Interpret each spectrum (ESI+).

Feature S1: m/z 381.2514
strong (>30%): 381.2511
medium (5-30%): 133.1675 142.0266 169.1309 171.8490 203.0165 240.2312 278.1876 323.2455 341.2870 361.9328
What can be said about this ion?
Best ion formula, uncertain: C19H38KN2O3+. Another ion of the same compound would help confirm this. RT 557 s.

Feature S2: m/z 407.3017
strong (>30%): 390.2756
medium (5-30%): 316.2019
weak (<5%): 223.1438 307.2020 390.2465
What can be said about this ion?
Losses from the precursor: NH3 to 390.2756. Best ion formula, uncertain: C22H39N4O3+. Confidence 0.76. RT 536 s.

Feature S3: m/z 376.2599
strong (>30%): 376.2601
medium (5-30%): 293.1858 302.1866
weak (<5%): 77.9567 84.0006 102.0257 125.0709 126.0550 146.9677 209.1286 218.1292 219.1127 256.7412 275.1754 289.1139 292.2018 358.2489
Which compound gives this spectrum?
Losses from the precursor: H2O to 358.2489. Assigned ions: 302.1866 C17H24N3O2+, 293.1858 C16H25N2O3+, 209.1286 C11H17N2O2+. [M+H]+ of C21H33N3O3; best candidate, uncertain: CC(C)(C)C(=O)Nc1cc(NC(=O)C(C)(C)C)cc(NC(=O)C(C)(C)C)c1. Class: Benzene and substituted derivatives. Confidence 0.67. RT 584 s.
Candidates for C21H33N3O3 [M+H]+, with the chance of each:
  67% CC(C)(C)C(=O)Nc1cc(NC(=O)C(C)(C)C)cc(NC(=O)C(C)(C)C)c1
  33% not listed

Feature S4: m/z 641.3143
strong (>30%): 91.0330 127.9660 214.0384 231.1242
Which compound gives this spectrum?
Ion formula C30H50NaO13+; adduct and structure open. Another ion of the same compound would help confirm this. RT 505 s.

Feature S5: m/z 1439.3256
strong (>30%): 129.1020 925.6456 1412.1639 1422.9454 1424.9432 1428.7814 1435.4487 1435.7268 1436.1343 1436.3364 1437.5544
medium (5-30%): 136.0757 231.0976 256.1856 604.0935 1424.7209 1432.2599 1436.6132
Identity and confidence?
Small ions: 136.0757 C8H10NO+, 129.1020 C6H13N2O+. RT 498 s.

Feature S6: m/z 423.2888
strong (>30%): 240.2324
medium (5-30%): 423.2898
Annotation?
[M+H]+ of C20H42N2O5S; probably CCCCCCCCCCCC(=O)NCCC[N+](C)(C)CC(O)CS(=O)(=O)[O-] or a near isomer. Class: Fatty Acyls. Confidence 0.76. RT 555 s.
Candidates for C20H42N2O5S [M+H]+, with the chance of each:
  76% CCCCCCCCCCCC(=O)NCCC[N+](C)(C)CC(O)CS(=O)(=O)[O-]
  24% not listed

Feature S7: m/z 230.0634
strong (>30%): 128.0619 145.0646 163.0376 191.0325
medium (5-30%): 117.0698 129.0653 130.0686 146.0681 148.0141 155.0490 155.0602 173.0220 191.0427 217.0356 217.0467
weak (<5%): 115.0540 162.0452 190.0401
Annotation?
Ion formula C13H12NOS+; adduct and structure open. A better scan would help confirm this. Much of the strong signal is not assigned to this ion. RT 543 s.

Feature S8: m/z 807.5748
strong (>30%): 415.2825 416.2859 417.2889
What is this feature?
Best ion formula, uncertain: C48H80NaO8+. RT 538 s.

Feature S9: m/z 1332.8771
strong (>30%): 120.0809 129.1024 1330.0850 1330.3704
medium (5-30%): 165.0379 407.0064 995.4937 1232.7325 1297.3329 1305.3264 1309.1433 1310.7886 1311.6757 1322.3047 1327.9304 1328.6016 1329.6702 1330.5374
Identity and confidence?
Small ions: 129.1024 C6H13N2O+, 120.0809 C8H10N+. RT 487 s.

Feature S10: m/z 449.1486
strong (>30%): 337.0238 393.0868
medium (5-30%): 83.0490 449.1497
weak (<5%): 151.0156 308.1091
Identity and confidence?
Losses from the precursor: C4H8 to 393.0868. Small ions: 83.0490 C5H7O+. Candidate ion formulas, none certain: C20H25N4O6S+, score 0.46. RT 535 s.

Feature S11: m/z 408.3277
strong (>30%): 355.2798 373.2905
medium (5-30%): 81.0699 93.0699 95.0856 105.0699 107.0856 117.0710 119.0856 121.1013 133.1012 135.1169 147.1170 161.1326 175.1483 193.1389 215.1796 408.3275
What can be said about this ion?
Losses from the precursor: H2O + NH3 to 373.2905. Small ions: 135.1169 C10H15+, 107.0856 C8H11+, 81.0699 C6H9+. RT 570 s.

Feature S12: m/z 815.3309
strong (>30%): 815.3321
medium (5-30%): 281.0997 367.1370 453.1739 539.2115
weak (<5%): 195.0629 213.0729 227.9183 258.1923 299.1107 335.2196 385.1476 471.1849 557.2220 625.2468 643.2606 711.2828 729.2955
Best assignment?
Assigned ions: 539.2115 C26H35O12+, 367.1370 C16H24NaO8+, 281.0997 C12H18NaO6+. Likely CC(O)CC(=O)OC(C)CC(=O)OC(C)CC(=O)OC(C)CC(=O)OC(C)CC(=O)OC(C)CC(=O)OC(C)CC(=O)OC(C)CC(=O)OC(C)CC(=O)O (C36H56O19, [M+Na]+). Class: Carboxylic acids and derivatives. Confidence 0.78. RT 524 s.
Candidates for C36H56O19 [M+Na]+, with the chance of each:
  78% CC(O)CC(=O)OC(C)CC(=O)OC(C)CC(=O)OC(C)CC(=O)OC(C)CC(=O)OC(C)CC(=O)OC(C)CC(=O)OC(C)CC(=O)OC(C)CC(=O)O
  22% not listed

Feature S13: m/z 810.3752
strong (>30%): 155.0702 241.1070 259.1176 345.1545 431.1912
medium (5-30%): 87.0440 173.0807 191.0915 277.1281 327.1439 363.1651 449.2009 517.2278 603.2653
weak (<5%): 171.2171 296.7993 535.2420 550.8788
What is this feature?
Fragments: 345.1545 C16H25O8+, 241.1070 C12H17O5+, 155.0702 C8H11O3+. Likely CC(O)CC(=O)OC(C)CC(=O)OC(C)CC(=O)OC(C)CC(=O)OC(C)CC(=O)OC(C)CC(=O)OC(C)CC(=O)OC(C)CC(=O)OC(C)CC(=O)O (C36H56O19, [M+NH4]+). Class: Carboxylic acids and derivatives. Confidence 0.74. RT 524 s.
Candidates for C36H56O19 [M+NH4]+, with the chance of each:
  74% CC(O)CC(=O)OC(C)CC(=O)OC(C)CC(=O)OC(C)CC(=O)OC(C)CC(=O)OC(C)CC(=O)OC(C)CC(=O)OC(C)CC(=O)OC(C)CC(=O)O
  26% not listed

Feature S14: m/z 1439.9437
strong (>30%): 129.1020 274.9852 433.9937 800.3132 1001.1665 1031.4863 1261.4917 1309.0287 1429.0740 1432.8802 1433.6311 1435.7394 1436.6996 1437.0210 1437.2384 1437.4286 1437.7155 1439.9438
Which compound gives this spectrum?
Small ions: 129.1020 C6H13N2O+. RT 490 s.

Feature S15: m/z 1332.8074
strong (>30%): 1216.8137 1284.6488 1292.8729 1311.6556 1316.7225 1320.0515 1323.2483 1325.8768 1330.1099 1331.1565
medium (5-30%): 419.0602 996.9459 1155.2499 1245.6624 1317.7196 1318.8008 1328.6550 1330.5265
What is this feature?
Not annotated. RT 525 s.

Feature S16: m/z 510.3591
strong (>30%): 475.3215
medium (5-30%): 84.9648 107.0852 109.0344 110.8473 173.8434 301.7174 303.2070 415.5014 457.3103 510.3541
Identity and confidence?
Losses from the precursor: H2O + NH3 to 475.3215. Small ions: 107.0852 C8H11+. Candidate ion formulas, none certain: C32H48NO4+, score 0.11. RT 567 s.

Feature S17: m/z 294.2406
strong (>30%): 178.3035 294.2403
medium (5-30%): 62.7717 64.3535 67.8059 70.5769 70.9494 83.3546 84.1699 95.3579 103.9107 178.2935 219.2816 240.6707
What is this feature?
Ion formula C16H33NNaO2+; adduct and structure open. Another ion of the same compound would help confirm this. RT 573 s.

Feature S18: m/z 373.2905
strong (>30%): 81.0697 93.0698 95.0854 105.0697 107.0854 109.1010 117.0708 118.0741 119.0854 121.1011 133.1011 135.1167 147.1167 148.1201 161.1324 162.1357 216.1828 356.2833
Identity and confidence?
Small ions: 105.0697 C8H9+, 95.0854 C7H11+, 81.0697 C6H9+. RT 570 s.

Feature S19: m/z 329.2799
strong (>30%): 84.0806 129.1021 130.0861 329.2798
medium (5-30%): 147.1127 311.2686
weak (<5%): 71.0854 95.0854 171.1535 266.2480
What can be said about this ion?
Fragment formulas: 130.0861 C6H12NO2+, 129.1021 C6H13N2O+, 84.0806 C5H10N+. Tentatively Lauroyl Lysine, CCCCCCCCCCCC(=O)NCCCCC(N)C(=O)O or a related isomer (C18H36N2O3, [M+H]+). Class: Carboxylic acids and derivatives. Confidence 0.63. RT 523 s.
Candidates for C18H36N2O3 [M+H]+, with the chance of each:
  63% Lauroyl Lysine, CCCCCCCCCCCC(=O)NCCCCC(N)C(=O)O
  10% Lys-C12:0, CCCCCCCCCCCC(=O)NC(CCCCN)C(=O)O
  27% not listed

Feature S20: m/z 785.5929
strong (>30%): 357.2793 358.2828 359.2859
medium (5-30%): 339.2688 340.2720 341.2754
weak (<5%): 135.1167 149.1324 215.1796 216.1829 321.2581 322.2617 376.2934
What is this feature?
Assigned ions: 357.2793 C24H37O2+, 339.2688 C24H35O+, 215.1796 C16H23+. Ion formula C48H81O8+; adduct and structure open. Much of the strong signal is not assigned to this ion. RT 538 s.

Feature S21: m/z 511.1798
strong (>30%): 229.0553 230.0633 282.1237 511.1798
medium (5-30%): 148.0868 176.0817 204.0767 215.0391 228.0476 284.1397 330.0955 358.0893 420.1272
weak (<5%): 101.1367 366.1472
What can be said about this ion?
Small ions: 148.0868 C8H10N3+. Candidate ion formulas, none certain: C23H28N4NaO8+, score 0.12. RT 542 s.

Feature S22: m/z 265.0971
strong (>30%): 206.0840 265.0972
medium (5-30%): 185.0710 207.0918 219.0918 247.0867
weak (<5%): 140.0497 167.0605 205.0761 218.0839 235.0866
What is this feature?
Losses from the precursor: H2O to 247.0867, CH2O2 to 219.0918. Main product ions: 247.0867 C16H11N2O+, 219.0918 C15H11N2+, 207.0918 C14H11N2+, 185.0710 C11H9N2O+. Likely Perlolyrine, OCc1ccc(-c2nccc3c2[nH]c2ccccc23)o1 (C16H12N2O2, [M+H]+). Confidence 0.74. RT 499 s.
Candidates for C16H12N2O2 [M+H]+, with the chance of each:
  74% Perlolyrine, OCc1ccc(-c2nccc3c2[nH]c2ccccc23)o1
  26% not listed

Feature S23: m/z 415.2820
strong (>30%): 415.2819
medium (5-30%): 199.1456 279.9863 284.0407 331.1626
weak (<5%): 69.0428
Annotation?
Best ion formula, uncertain: C24H40NaO4+. RT 542 s.

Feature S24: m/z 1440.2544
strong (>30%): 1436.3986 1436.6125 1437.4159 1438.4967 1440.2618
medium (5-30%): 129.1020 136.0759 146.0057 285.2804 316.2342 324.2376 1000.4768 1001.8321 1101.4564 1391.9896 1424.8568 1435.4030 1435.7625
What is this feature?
Small ions: 136.0759 C8H10NO+, 129.1020 C6H13N2O+. RT 500 s.

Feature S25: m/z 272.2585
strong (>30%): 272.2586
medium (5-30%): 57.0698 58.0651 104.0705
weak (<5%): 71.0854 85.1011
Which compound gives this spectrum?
Peaks explained: 104.0705 C4H10NO2+, 58.0651 C3H8N+, 57.0698 C4H9+. [M+H]+ of C16H33NO2; probably 2-(Dodecyldimethylammonio)acetate, CCCCCCCCCCCC[N+](C)(C)CC(=O)[O-] or a near isomer. Class: Carboxylic acids and derivatives. Confidence 0.82. RT 572 s.
Candidates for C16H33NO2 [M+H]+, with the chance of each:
  82% 2-(Dodecyldimethylammonio)acetate, CCCCCCCCCCCC[N+](C)(C)CC(=O)[O-]
  18% not listed

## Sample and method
Acquired on: Orbitrap Fusion Lumos
Preparation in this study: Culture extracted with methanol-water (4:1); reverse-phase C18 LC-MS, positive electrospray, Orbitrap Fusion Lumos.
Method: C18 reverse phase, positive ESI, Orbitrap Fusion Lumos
Run type: pooled QC
Study: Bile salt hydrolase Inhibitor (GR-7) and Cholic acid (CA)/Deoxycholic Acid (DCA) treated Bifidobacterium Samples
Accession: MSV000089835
